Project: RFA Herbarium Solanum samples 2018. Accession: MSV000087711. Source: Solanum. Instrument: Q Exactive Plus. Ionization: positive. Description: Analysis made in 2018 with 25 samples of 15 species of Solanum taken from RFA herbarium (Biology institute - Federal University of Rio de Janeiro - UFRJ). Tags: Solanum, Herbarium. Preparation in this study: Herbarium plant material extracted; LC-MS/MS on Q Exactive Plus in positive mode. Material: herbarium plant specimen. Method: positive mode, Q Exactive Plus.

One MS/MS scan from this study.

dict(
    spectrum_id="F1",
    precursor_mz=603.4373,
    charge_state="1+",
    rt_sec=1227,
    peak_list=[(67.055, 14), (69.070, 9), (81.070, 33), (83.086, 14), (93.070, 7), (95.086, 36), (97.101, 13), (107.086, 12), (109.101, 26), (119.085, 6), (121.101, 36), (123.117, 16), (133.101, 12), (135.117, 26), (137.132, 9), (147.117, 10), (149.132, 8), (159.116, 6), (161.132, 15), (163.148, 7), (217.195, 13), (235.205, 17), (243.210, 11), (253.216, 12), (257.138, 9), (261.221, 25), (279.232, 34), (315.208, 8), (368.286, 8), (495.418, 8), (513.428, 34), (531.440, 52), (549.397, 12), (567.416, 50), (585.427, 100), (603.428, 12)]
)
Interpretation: Mass differences fit H2O to 585.427, 2 H2O to 567.416. Small ions: 163.148 C12H19+, 161.132 C12H17+, 159.116 C12H15+, 149.132 C11H17+, 147.117 C11H15+, 137.132 C10H17+, 135.117 C10H15+, 133.101 C10H13+, 123.117 C9H15+, 121.101 C9H13+, 119.085 C9H11+, 109.101 C8H13+, 107.086 C8H11+, 97.101 C7H13+, 95.086 C7H11+, 93.070 C7H9+, 83.086 C6H11+, 81.070 C6H9+. Ranked ion formulas (unconfirmed): C35H59N2O6+ (87% of fragment height); C38H60NaO4+ (93% of fragment height).
